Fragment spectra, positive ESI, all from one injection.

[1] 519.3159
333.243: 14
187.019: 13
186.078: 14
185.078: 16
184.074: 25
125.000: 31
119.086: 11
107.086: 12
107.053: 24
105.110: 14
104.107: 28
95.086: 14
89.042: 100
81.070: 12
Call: Fragments with one fitting formula: 119.086 C9H11+, 107.086 C8H11+, 104.107 C5H14NO+, 95.086 C7H11+, 81.070 C6H9+. Possible markers: 104.107 (choline). RT = 562 s

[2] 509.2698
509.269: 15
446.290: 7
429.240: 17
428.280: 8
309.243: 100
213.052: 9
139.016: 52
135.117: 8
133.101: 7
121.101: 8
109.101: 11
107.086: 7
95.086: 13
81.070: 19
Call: Fragments with one fitting formula: 135.117 C10H15+, 133.101 C10H13+, 121.101 C9H13+, 109.101 C8H13+, 107.086 C8H11+, 95.086 C7H11+, 81.070 C6H9+. RT = 562 s

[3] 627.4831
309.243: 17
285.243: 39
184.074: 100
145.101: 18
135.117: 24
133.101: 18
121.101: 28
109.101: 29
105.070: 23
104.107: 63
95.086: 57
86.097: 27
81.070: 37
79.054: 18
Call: Fragments with one fitting formula: 145.101 C11H13+, 135.117 C10H15+, 133.101 C10H13+, 121.101 C9H13+, 109.101 C8H13+, 105.070 C8H9+, 104.107 C5H14NO+, 95.086 C7H11+, 86.097 C5H12N+, 81.070 C6H9+, 79.054 C6H7+. Possible markers: 104.107 (choline). RT = 563 s

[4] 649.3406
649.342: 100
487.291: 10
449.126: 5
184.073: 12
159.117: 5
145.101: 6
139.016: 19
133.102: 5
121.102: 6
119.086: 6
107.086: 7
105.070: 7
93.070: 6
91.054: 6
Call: Fragments with one fitting formula: 159.117 C12H15+, 145.101 C11H13+, 133.102 C10H13+, 121.102 C9H13+, 119.086 C9H11+, 107.086 C8H11+, 105.070 C8H9+, 93.070 C7H9+, 91.054 C7H7+. Possible markers: 91.054 (benzyl or tropylium). RT = 567 s

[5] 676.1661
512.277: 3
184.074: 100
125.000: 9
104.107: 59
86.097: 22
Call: Fragments with one fitting formula: 104.107 C5H14NO+, 86.097 C5H12N+. Possible markers: 104.107 (choline). RT = 571 s

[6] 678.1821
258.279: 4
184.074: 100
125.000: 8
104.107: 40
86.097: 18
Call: Fragments with one fitting formula: 104.107 C5H14NO+, 86.097 C5H12N+. Possible markers: 104.107 (choline). RT = 577 s

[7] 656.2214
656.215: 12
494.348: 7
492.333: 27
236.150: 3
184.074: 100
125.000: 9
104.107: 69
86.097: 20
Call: Fragments with one fitting formula: 104.107 C5H14NO+, 86.097 C5H12N+. Possible markers: 104.107 (choline). Tentative formulas, best first: C33H35N3NaO10+ (82% of fragment height). RT = 581 s

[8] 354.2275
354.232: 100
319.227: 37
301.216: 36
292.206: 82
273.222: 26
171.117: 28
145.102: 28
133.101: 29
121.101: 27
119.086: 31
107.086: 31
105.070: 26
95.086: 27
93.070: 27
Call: Fragments with one fitting formula: 145.102 C11H13+, 133.101 C10H13+, 121.101 C9H13+, 119.086 C9H11+, 107.086 C8H11+, 105.070 C8H9+, 95.086 C7H11+, 93.070 C7H9+. RT = 581 s

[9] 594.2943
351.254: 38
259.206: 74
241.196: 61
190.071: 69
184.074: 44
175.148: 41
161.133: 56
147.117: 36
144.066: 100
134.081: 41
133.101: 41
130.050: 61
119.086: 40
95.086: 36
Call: Tentative formulas, best first: C27H48NO11S+ (96% of fragment height). If C27H48NO11S+: main product ions: 351.254 C21H35O4+, 259.206 C18H27O+, 241.196 C18H25+, 190.071 C7H12NO5+, 175.148 C13H19+, 161.133 C12H17+, 147.117 C11H15+, 144.066 C6H10NO3+, 134.081 C5H12NO3+, 133.101 C10H13+, 130.050 C5H8NO3+, 119.086 C9H11+, 95.086 C7H11+. RT = 582 s

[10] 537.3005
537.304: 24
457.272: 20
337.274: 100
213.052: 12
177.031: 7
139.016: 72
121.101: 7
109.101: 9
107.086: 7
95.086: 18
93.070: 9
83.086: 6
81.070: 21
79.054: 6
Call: Fragments with one fitting formula: 121.101 C9H13+, 109.101 C8H13+, 107.086 C8H11+, 95.086 C7H11+, 93.070 C7H9+, 83.086 C6H11+, 81.070 C6H9+, 79.054 C6H7+. RT = 590 s

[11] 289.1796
289.180: 100 = C18H25O3+ precursor
271.169: 48 = C18H23O2+ (H2O lost)
258.178: 50
229.159: 20 = C16H21O+ (C2H4O2 lost)
149.096: 22 = C10H13O+
139.075: 47 = C8H11O2+
133.101: 18 = C10H13+
121.101: 21 = C9H13+
119.086: 20 = C9H11+
107.086: 27 = C8H11+
95.086: 24 = C7H11+
93.070: 25 = C7H9+
81.070: 21 = C6H9+
79.054: 18 = C6H7+
Call: The ion is C18H25O3+. Estimated probability 0.96. RT = 590 s

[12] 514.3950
497.368: 12 = C25H53O9+ (NH3 lost)
371.228: 8 = C16H35O9+
259.227: 4 = C15H31O3+
221.138: 3
215.201: 6 = C13H27O2+
177.112: 18 = C8H17O4+
133.086: 58 = C6H13O3+
117.091: 6 = C6H13O2+
104.107: 4
89.060: 100 = C4H9O2+
87.044: 7 = C4H7O2+
85.101: 19 = C6H13+
Call: [M+NH4]+ of C25H52O9; best candidate, uncertain: CCCCCCCCCOCCOCCOCCOCCOCCOCCOCCOCCO. Likely class: Organooxygen compounds. Estimated probability 0.63. RT = 592 s.
Structure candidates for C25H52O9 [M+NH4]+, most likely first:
CCCCCCCCCOCCOCCOCCOCCOCCOCCOCCOCCO: 63%
something else: 37%

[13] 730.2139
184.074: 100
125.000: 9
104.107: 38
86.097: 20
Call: Fragments with one fitting formula: 104.107 C5H14NO+, 86.097 C5H12N+. Possible markers: 104.107 (choline). RT = 600 s

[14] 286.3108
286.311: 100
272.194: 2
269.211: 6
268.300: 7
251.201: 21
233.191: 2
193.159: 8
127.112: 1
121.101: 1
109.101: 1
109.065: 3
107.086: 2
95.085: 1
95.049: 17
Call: Precursor loses H2O to 268.300. RT = 608 s

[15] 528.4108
511.384: 11 = C26H55O9+ (NH3 lost)
371.228: 7 = C16H35O9+
273.243: 5 = C16H33O3+
229.217: 8 = C14H29O2+
221.139: 3
177.112: 16 = C8H17O4+
133.086: 54 = C6H13O3+
117.091: 6 = C6H13O2+
89.060: 100 = C4H9O2+
87.044: 5 = C4H7O2+
85.101: 21 = C6H13+
Call: [M+NH4]+ of C26H54O9; a weak lead is CCCCCCCCCCOCCOCCOCCOCCOCCOCCOCCOCCO or something close to it. Likely class: Organooxygen compounds. Estimated probability 0.70. RT = 611 s.
Structure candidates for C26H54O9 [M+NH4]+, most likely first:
CCCCCCCCCCOCCOCCOCCOCCOCCOCCOCCOCCO: 70%
something else: 30%

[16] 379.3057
239.149: 10 = C10H23O6+
229.217: 3
177.113: 7 = C8H17O4+
151.097: 3
133.086: 46 = C6H13O3+
89.060: 100 = C4H9O2+
85.101: 25 = C6H13+
83.086: 5 = C6H11+
Call: [M+H]+ of C20H42O6; a weak lead is 2-[2-[2-[2-(2-decoxyethoxy)ethoxy]ethoxy]ethoxy]ethanol, CCCCCCCCCCOCCOCCOCCOCCOCCO or something close to it. Likely class: Organooxygen compounds. Estimated probability 0.64. RT = 613 s.
Structure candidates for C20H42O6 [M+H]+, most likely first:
2-[2-[2-[2-(2-decoxyethoxy)ethoxy]ethoxy]ethoxy]ethanol, CCCCCCCCCCOCCOCCOCCOCCOCCO: 64%
CCCCCCC(C)CCOCCOCCOCCOCCOCCO: 6%
something else: 30%

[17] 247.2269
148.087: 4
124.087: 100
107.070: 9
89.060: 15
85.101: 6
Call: Likely formula C14H30O3 ([M+H]+, ion C14H31O3+). RT = 616 s

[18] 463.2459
445.235: 20 = C22H38O7P+ (H2O lost)
309.243: 100 = C19H33O3+
235.206: 9 = C16H27O+
155.011: 57 = C3H8O5P+
133.101: 9 = C10H13+
129.055: 8 = C6H9O3+
123.117: 8 = C9H15+
121.101: 9 = C9H13+
109.101: 19 = C8H13+
107.086: 10 = C8H11+
98.984: 25 = H4O4P+
95.086: 30 = C7H11+
83.086: 8 = C6H11+
81.070: 28 = C6H9+
Call: Ion formula probably C22H40O8P+. Estimated probability 0.56. RT = 624 s

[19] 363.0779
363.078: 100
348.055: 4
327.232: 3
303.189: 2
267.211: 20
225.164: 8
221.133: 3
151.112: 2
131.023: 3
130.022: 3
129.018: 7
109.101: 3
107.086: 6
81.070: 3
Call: Fragments with one fitting formula: 151.112 C10H15O+, 129.018 C5H5O4+, 109.101 C8H13+, 107.086 C8H11+, 81.070 C6H9+. RT = 626 s

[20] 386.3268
351.289: 6 = C22H39O3+ (H2O + NH3 lost)
341.316: 43
333.278: 6 = C22H37O2+ (2 H2O + NH3 lost)
313.321: 96
311.295: 58 = C20H39O2+ (C2H5NO2 lost)
212.165: 83 = C12H22NO2+
172.170: 35 = C10H22NO+
170.154: 30 = C10H20NO+
142.159: 29 = C9H20N+
120.102: 10 = C5H14NO2+
109.101: 10 = C8H13+
102.091: 100 = C5H12NO+
95.086: 11 = C7H11+
81.070: 8 = C6H9+
Call: Ion formula probably C22H44NO4+. This ion alone may not settle the call. Estimated probability 0.75. RT = 627 s

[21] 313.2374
299.222: 29 = C17H31O4+ (CH2 lost)
263.201: 48 = C17H27O2+ (CH6O2 lost)
201.112: 28 = C10H17O4+
149.024: 45
145.065: 29 = C10H9O+
133.101: 23 = C10H13+
121.101: 33 = C9H13+
119.086: 34 = C9H11+
109.101: 28 = C8H13+
107.086: 28 = C8H11+
95.086: 33 = C7H11+
93.070: 23 = C7H9+
91.054: 100 = C7H7+
81.070: 33 = C6H9+
Call: Likely formula C18H32O4 ([M+H]+, ion C18H33O4+). Estimated probability 0.84. RT = 636 s

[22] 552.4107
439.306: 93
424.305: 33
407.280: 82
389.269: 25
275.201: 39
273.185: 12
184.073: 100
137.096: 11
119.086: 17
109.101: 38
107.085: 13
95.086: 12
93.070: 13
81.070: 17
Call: Fragments with one fitting formula: 137.096 C9H13O+, 119.086 C9H11+, 109.101 C8H13+, 107.085 C8H11+, 95.086 C7H11+, 93.070 C7H9+, 81.070 C6H9+. RT = 638 s

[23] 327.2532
277.217: 100 = C18H29O2+ (CH6O2 lost)
249.222: 28 = C17H29O+ (C2H6O3 lost)
155.107: 24 = C9H15O2+
135.117: 29 = C10H15+
133.101: 26 = C10H13+
121.101: 37 = C9H13+
119.086: 25 = C9H11+
109.101: 47 = C8H13+
107.086: 31 = C8H11+
97.101: 22 = C7H13+
95.086: 64 = C7H11+
93.070: 25 = C7H9+
83.086: 22 = C6H11+
81.070: 47 = C6H9+
Call: Likely formula C19H34O4 ([M+H]+, ion C19H35O4+). Estimated probability 0.71. RT = 641 s

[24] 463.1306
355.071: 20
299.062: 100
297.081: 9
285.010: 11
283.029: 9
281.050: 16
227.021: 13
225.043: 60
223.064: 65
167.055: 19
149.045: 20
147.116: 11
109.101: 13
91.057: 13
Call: Fragments with one fitting formula: 149.045 C5H9O5+, 109.101 C8H13+. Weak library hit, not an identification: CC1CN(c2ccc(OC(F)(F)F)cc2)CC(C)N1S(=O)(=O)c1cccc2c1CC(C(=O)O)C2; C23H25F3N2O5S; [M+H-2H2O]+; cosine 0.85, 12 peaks. RT = 650 s

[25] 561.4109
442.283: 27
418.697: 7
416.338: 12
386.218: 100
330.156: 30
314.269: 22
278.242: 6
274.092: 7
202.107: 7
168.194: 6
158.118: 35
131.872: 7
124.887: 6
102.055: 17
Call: Fragments with one fitting formula: 158.118 C8H16NO2+, 102.055 C4H8NO2+. RT = 652 s

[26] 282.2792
282.279: 100 = C18H36NO+ precursor
265.253: 37 = C18H33O+ (NH3 lost)
247.242: 40 = C18H31+ (H2O + NH3 lost)
149.133: 22 = C11H17+
135.117: 30 = C10H15+
121.101: 26 = C9H13+
114.091: 22 = C6H12NO+
111.117: 19 = C8H15+
109.101: 23 = C8H13+
97.101: 47 = C7H13+
97.065: 16 = C6H9O+
95.086: 40 = C7H11+
83.086: 49 = C6H11+
81.070: 27 = C6H9+
Call: A weak lead: FA 18:1 amide, C18H35NO, [M+H]+. Estimated probability 0.52. RT = 666 s

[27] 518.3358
421.353: 100 = C23H49O6+ (H3NO3S lost)
315.291: 4
271.264: 6 = C17H35O2+
239.150: 26 = C10H23O6+
177.112: 10 = C8H17O4+
151.096: 4
133.086: 52 = C6H13O3+
89.060: 79 = C4H9O2+
85.102: 13 = C6H13+
Call: [M+NH4]+ of C23H48O9S; probably CCCCCCCCCCCCCOCCOCCOCCOCCOCCOS(=O)(=O)O or a near isomer. Likely class: Organic sulfuric acids and derivatives. Estimated probability 0.70. RT = 742 s.
Structure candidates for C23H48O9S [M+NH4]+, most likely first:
CCCCCCCCCCCCCOCCOCCOCCOCCOCCOS(=O)(=O)O: 70%
something else: 30%

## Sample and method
Source given for the study: Ocean Environmental Samples
Instrument: Q Exactive
Setting: ocean, CCE P2107 cruise
Method: Q Exactive
Title: 220420 CCEP2107JA EnvMetabOrbi
